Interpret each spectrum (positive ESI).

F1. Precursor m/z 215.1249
{[76.076:4] "C3H10NO+" | [97.051:2] | [116.070:2] | [116.107:9] | [127.086:2] | [129.102:2] | [139.072:100] | [151.072:26] | [153.088:7] | [169.061:6] | [171.099:4] | [172.096:2] | [183.099:2] | [197.093:3] | [215.125:50] "C7H15N6O2+ precursor"}
Assignment: [M+H]+ of C7H14N6O2; a weak lead is 2-N,4-N-bis(methoxymethyl)-1,3,5-triazine-2,4,6-triamine, COCNc1nc(N)nc(NCOC)n1 or something close to it. tR 0.5 min.
Candidates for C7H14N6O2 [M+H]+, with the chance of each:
  2-N,2-N-bis(methoxymethyl)-1,3,5-triazine-2,4,6-triamine, COCN(COC)c1nc(N)nc(N)n1 (0.30)
  2-N,4-N-bis(methoxymethyl)-1,3,5-triazine-2,4,6-triamine, COCNc1nc(N)nc(NCOC)n1 (0.30)
  other (0.40)

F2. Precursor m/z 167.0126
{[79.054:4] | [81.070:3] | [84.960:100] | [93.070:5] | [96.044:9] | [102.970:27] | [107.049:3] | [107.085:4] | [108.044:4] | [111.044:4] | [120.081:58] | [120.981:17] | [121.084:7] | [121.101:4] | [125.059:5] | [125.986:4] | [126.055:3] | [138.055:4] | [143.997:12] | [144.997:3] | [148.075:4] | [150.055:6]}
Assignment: Probably not a sample metabolite as such: calcium adduct ion, CaC5H7N2O2+. This scan alone may not settle the call. tR 0.6 min.

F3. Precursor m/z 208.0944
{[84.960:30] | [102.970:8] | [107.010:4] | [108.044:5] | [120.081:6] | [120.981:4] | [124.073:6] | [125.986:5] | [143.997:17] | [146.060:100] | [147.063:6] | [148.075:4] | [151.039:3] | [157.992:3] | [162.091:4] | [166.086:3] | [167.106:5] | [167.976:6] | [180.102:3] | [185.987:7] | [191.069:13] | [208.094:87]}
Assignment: Ion formula C9H15NNaO3+; adduct and structure open. Another ion of the same compound would help confirm this. tR 0.6 min.

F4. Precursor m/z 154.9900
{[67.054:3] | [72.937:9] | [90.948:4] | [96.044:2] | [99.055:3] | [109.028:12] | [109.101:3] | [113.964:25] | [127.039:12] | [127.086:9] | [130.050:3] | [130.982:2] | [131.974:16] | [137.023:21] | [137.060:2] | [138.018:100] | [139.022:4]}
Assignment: Probably not a sample metabolite as such: iron adduct ion, FeC4H7N2O+. tR 0.6 min.

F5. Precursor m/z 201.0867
{[79.054:10] "C6H7+" | [86.060:7] "C4H8NO+" | [93.070:7] "C7H9+" | [119.085:6] | [121.101:7] | [127.086:8] "C6H11N2O+ (loss of C2H2O3)" | [131.974:10] | [137.096:5] | [139.073:6] | [139.086:26] "C7H11N2O+ (loss of CH2O3)" | [140.070:21] "C7H10NO2+ (loss of CH3NO2)" | [147.080:5] | [149.985:5] | [155.081:100] "C7H11N2O2+ (loss of CH2O2)" | [156.085:4] | [157.097:8] "C7H13N2O2+ (loss of CO2)" | [159.969:6] | [165.091:12] | [177.979:7] | [183.076:87] "C8H11N2O3+ (loss of H2O)" | [183.100:9] | [201.087:7] "C8H13N2O4+ precursor"}
Assignment: Likely formula C8H12N2O4 ([M+H]+, ion C8H13N2O4+). tR 0.5 min.

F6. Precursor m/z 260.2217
{[59.049:2] "C3H7O+" | [73.028:13] "C3H5O2+" | [76.076:18] "C3H10NO+" | [84.044:2] | [85.065:2] | [86.096:3] "C5H12N+" | [103.075:2] "C5H11O2+" | [116.107:50] "C6H14NO+" | [117.110:2] | [123.117:3] "C9H15+" | [129.091:3] "C7H13O2+" | [132.102:3] "C6H14NO2+" | [177.091:3] | [190.952:2] | [197.128:3] | [205.086:4] | [214.093:3] | [219.063:9] | [242.088:3] | [242.150:2] | [243.134:3] | [260.222:100] "C14H30NO3+ precursor"}
Assignment: Ion formula probably C14H30NO3+. This spectrum alone may not be enough to confirm it. tR 0.6 min.

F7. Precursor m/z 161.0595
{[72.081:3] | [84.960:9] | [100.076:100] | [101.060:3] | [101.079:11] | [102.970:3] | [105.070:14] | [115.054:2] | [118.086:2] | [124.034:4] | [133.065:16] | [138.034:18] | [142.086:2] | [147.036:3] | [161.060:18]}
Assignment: Ion formula probably C10H9O2+. Possibly formed in the source. Some main peaks are unassigned, so the spectrum may be mixed. tR 0.6 min.

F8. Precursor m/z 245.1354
{[87.044:3] | [100.076:5] "C5H10NO+" | [104.070:3] | [144.102:7] | [151.072:100] | [152.077:2] | [154.086:4] | [163.073:4] | [165.088:38] "C6H9N6+ (loss of C2H8O3)" | [181.083:4] "C6H9N6O+ (loss of C2H8O2)" | [183.099:6] "C6H11N6O+ (loss of C2H6O2)" | [195.099:28] "C7H11N6O+ (loss of CH6O2)" | [213.109:13] "C7H13N6O2+ (loss of CH4O)" | [227.124:6] "C8H15N6O2+ (loss of H2O)"}
Assignment: Ion formula probably C8H17N6O3+. This scan alone may not settle the call. tR 0.6 min.
Candidates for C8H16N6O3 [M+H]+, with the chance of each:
  COCNc1nc(NCO)nc(NCOC)n1 (0.25)
  COCN(COC)c1nc(N)nc(NCO)n1 (0.11)
  other (0.64)

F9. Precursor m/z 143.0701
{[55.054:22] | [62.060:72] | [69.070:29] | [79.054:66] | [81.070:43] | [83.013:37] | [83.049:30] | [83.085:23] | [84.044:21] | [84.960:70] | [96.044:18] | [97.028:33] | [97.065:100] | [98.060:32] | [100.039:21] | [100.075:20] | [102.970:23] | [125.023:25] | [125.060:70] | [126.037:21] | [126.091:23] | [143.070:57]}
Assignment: Precursor loses H2O to 125.060, CH2O2 to 97.065, C2H6O to 97.028, CH2O2 + H2O to 79.054. Low-mass fragments fit 125.060 C7H9O2+, 100.039 C4H6NO2+, 98.060 C5H8NO+, 97.065 C6H9O+, 97.028 C5H5O2+, 96.044 C5H6NO+, 84.044 C4H6NO+, 83.085 C6H11+, 83.049 C5H7O+, 83.013 C4H3O2+, 81.070 C6H9+, 79.054 C6H7+, 69.070 C5H9+, 62.060 C2H8NO+, 55.054 C4H7+. No confident formula. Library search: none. tR 0.5 min.

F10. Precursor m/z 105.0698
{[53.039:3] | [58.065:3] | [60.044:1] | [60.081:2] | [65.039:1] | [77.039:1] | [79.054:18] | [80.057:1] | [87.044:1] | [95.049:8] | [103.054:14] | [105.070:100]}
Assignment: Ion formula C8H9+; adduct and structure open. tR 0.6 min.

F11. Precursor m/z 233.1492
{[56.050:6] "C3H6N+" | [58.065:4] | [72.081:3] | [74.060:100] "C3H8NO+" | [84.044:3] | [85.028:21] "C4H5O2+" | [86.096:24] "C5H12N+" | [87.100:6] | [100.076:3] | [101.071:2] | [132.102:26] "C6H14NO2+" | [156.066:3] | [169.133:3] | [173.080:4] "C8H13O4+ (loss of C2H8N2)" | [177.091:3] | [187.144:16] "C9H19N2O2+ (loss of CH2O2)" | [188.092:3] | [193.095:5] | [205.085:3] | [215.089:4] | [215.139:8] "C10H19N2O3+ (loss of H2O)" | [233.149:21] "C10H21N2O4+ precursor"}
Assignment: Likely formula C10H20N2O4 ([M+H]+, ion C10H21N2O4+). Class: Carboxylic acids and derivatives. tR 0.6 min.
Candidates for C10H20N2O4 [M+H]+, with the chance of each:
  Threonylleucine, CC(C)CC(NC(=O)C(N)C(C)O)C(=O)O (0.30)
  Thr-Ile, CCC(C)C(NC(=O)C(N)C(C)O)C(=O)O (0.10)
  other (0.60)

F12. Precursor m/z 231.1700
{[69.070:4] | [85.028:11] "C4H5O2+" | [86.096:100] "C5H12N+" | [87.100:3] | [151.073:13] | [153.054:3] | [171.065:2] | [173.081:3] | [185.092:3] | [186.112:4] | [214.017:4] | [231.170:8] "C11H23N2O3+ precursor"}
Assignment: [M+H]+ of C11H22N2O3; a weak lead is H-Ile-Val-OH, CCC(C)C(N)C(=O)NC(C(=O)O)C(C)C or something close to it. tR 0.6 min.
Candidates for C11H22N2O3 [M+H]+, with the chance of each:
  H-Ile-Val-OH, CCC(C)C(N)C(=O)NC(C(=O)O)C(C)C (0.42)
  Leucylvaline, CC(C)CC(N)C(=O)NC(C(=O)O)C(C)C (0.06)
  other (0.52)

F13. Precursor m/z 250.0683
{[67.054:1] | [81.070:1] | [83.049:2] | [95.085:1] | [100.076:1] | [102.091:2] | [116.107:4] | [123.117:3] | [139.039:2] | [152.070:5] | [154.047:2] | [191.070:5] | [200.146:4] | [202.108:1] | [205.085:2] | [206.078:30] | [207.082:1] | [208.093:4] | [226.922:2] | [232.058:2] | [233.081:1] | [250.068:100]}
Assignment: Precursor loses CO2 to 206.078. Low-mass fragments fit 152.070 C8H10NO2+, 139.039 C7H7O3+, 83.049 C5H7O+. No confident formula. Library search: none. tR 0.6 min.

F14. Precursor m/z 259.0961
{[58.065:5] | [76.076:2] | [100.076:2] | [109.028:10] "C6H5O2+" | [116.107:7] | [123.044:3] "C7H7O2+" | [123.117:2] | [137.060:5] "C8H9O2+" | [167.055:7] | [177.054:6] "C10H9O3+ (loss of C5H6O)" | [181.065:4] "C13H9O+ (loss of C2H6O3)" | [194.079:22] | [195.082:4] | [198.067:2] "C13H10O2+•" | [199.074:5] "C13H11O2+ (loss of C2H4O2)" | [213.091:22] "C14H13O2+ (loss of CH2O2)" | [217.085:2] "C13H13O3+ (loss of C2H2O)" | [227.070:5] "C14H11O3+ (loss of CH4O)" | [231.065:4] "C13H11O4+ (loss of C2H4)" | [231.101:3] "C14H15O3+ (loss of CO)" | [241.085:20] "C15H13O3+ (loss of H2O)" | [259.096:100] "C15H15O4+ precursor"}
Assignment: Likely formula C15H14O4 ([M+H]+, ion C15H15O4+). tR 0.6 min.

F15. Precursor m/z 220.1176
{[58.065:14] "C3H8N+" | [60.045:12] "C2H6NO+" | [72.044:7] "C3H6NO+" | [80.026:27] "C5H4O+•" | [85.065:12] "C5H9O+" | [86.096:6] "C5H12N+" | [90.055:100] "C3H8NO2+" | [103.075:8] "C5H11O2+" | [116.034:13] "C4H6NO3+" | [120.057:86] "C8H8O+•" | [123.117:10] | [124.075:7] "C7H10NO+ (loss of C2H8O4)" | [132.102:9] "C6H14NO2+ (loss of C3H4O3)" | [146.060:10] | [164.084:6] | [165.091:9] | [174.055:25] | [184.096:21] "C9H14NO3+ (loss of 2 H2O)" | [201.111:7] | [202.049:20] | [202.107:33] "C9H16NO4+ (loss of H2O)" | [220.118:54] "C9H18NO5+ precursor"}
Assignment: Likely pantothenic acid, CC(C)(CO)C(O)C(=O)NCCC(=O)O or a close isomer (C9H17NO5, [M+H]+). tR 0.6 min.
Candidates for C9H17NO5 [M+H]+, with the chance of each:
  pantothenic acid, CC(C)(CO)C(O)C(=O)NCCC(=O)O (0.48)
  3-[(2,4-dihydroxy-4-methylpentanoyl)amino]propanoic acid, CC(C)(O)CC(O)C(=O)NCCC(=O)O (0.04)
  other (0.48)

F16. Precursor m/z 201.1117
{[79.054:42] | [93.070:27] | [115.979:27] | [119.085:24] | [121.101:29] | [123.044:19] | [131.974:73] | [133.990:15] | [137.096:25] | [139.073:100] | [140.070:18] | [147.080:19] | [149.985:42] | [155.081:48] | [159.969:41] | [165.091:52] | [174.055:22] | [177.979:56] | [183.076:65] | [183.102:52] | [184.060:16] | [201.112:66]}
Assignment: Likely formula C10H16O4 ([M+H]+, ion C10H17O4+). Some main peaks are unassigned, so the spectrum may be mixed. tR 0.5 min.

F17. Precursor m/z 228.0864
{[70.065:11] "C4H8N+" | [72.081:6] "C4H10N+" | [86.060:14] "C4H8NO+" | [86.096:8] | [113.034:6] | [116.070:15] "C5H10NO2+" | [125.023:4] "C6H5O3+" | [138.091:6] "C8H12NO+ (loss of C2H2O4)" | [141.102:14] | [146.117:6] | [151.073:14] | [164.070:11] "C9H10NO2+ (loss of CH2O2 + H2O)" | [165.088:27] | [166.086:100] "C9H12NO2+ (loss of CH2O3)" | [167.091:4] | [169.097:23] | [182.081:12] "C9H12NO3+ (loss of CH2O2)" | [183.113:11] | [195.099:7] | [209.092:7] | [210.076:32] "C10H12NO4+ (loss of H2O)" | [211.107:66]}
Assignment: Likely formula C10H13NO5 ([M+H]+, ion C10H14NO5+). tR 0.6 min.

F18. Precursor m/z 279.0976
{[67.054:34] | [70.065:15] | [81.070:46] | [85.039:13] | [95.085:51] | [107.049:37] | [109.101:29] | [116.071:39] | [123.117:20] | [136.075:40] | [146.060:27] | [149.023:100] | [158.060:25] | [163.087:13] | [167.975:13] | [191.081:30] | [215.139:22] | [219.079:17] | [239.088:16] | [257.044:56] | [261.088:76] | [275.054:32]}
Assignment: Precursor loses H2O to 261.088. Low-mass fragments fit 136.075 C8H10NO+, 123.117 C9H15+, 116.071 C5H10NO2+, 109.101 C8H13+, 107.049 C7H7O+, 95.085 C7H11+, 85.039 C3H5N2O+, 81.070 C6H9+, 70.065 C4H8N+, 67.054 C5H7+. No confident formula. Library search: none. tR 0.5 min.

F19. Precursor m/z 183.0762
{[72.937:6] | [86.060:8] "C4H8NO+ (loss of C4H3NO2)" | [99.055:7] "C4H7N2O+ (loss of C4H4O2)" | [102.091:19] | [112.075:4] "C6H10NO+ (loss of C2HNO2)" | [113.964:34] | [122.060:6] "C7H8NO+ (loss of CH3NO2)" | [125.023:4] "C6H5O3+ (loss of C2H6N2)" | [127.050:5] "C5H7N2O2+ (loss of C3H4O)" | [127.086:27] "C6H11N2O+ (loss of C2O2)" | [131.974:18] | [139.086:17] "C7H11N2O+ (loss of CO2)" | [140.070:28] "C7H10NO2+ (loss of HNCO)" | [141.958:10] | [142.050:19] "C6H8NO3+ (loss of C2H3N)" | [145.061:6] "C5H9N2O3+ (loss of C3H2)" | [151.072:28] | [153.088:19] | [155.081:100] "C7H11N2O2+ (loss of CO)" | [156.085:4] | [159.969:15] | [183.076:16] "C8H11N2O3+ precursor"}
Assignment: [M+H-H2O]+ of C8H12N2O4; a weak lead is 4-(3-methyl-2,5-dioxoimidazolidin-1-yl)butanoic acid, CN1CC(=O)N(CCCC(=O)O)C1=O or something close to it. tR 0.5 min.
Candidates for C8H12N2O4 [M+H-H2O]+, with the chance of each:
  4-(3-methyl-2,5-dioxoimidazolidin-1-yl)butanoic acid, CN1CC(=O)N(CCCC(=O)O)C1=O (0.38)
  other (0.62)

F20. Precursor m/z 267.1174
{[122.054:3] | [123.044:2] | [136.062:30] "C5H6N5+" | [175.070:5] | [205.081:100] "C6H10N6NaO+ (loss of C2H6O2)" | [206.084:4] | [237.107:15] "C7H14N6NaO2+ (loss of CH2O)" | [267.119:5] "C8H16N6NaO3+ precursor"}
Assignment: Likely formula C8H16N6O3 ([M+Na]+, ion C8H16N6NaO3+). tR 0.6 min.
Candidates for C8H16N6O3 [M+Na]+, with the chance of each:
  COCN(COC)c1nc(N)nc(NCO)n1 (0.47)
  COCNc1nc(NCO)nc(NCOC)n1 (0.10)
  COCNc1nc(N)nc(N(CO)COC)n1 (0.05)
  other (0.38)

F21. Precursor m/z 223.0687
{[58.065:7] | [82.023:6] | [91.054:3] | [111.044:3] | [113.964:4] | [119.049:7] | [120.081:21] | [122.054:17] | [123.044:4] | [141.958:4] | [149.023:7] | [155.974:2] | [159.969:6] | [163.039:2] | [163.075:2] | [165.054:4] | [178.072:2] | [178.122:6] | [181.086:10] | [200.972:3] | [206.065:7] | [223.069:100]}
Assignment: Ion formula C8H12N2NaO4+; adduct and structure open. Another ion of the same compound would help confirm this. tR 0.6 min.

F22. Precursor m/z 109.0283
{[53.039:16] "C4H5+ (loss of C2O2)" | [67.054:4] | [77.999:2] | [79.054:2] | [81.033:39] "C5H5O+ (loss of CO)" | [81.070:4] | [82.037:1] | [82.065:1] | [86.006:2] | [87.004:19] | [96.009:3] | [109.028:100] "C6H5O2+ precursor"}
Assignment: [M+H-H2O]+ of C6H6O3; a weak lead is 5-Hydroxymethyl-2-furancarboxaldehyde, O=Cc1ccc(CO)o1 or something close to it. tR 0.6 min.
Candidates, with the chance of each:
  5-Hydroxymethyl-2-furancarboxaldehyde, O=Cc1ccc(CO)o1 as [M+H-H2O]+ (0.27)
  1,4-benzoquinone, O=C1C=CC(=O)C=C1 as [M+H]+ (0.04)
  other (0.69)

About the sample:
Source: Alternaria
Acquired on: Q Exactive
Extract: ethyl acetate
Material: fungal culture extract
Method: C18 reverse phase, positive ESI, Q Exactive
Time: 3 weeks
Data set: Chemical and Genetic Fungal Diversity
